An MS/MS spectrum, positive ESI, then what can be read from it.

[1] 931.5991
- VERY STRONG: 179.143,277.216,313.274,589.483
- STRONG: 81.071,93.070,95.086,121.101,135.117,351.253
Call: Low-mass fragments fit 135.117 C10H15+, 95.086 C7H11+, 93.070 C7H9+, 81.071 C6H9+. RT = 8.0 min

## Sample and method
Species: Mus musculus
Instrument: Q Exactive
Study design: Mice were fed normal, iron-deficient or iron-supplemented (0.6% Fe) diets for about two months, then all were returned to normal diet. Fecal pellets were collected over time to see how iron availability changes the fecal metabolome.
Sample: extract: methanol-water (4:1); method: C18 reverse phase, ESI positive, Q Exactive, microflow; material: feces
Title: 09182020 Mouse diet study microflow
Tags: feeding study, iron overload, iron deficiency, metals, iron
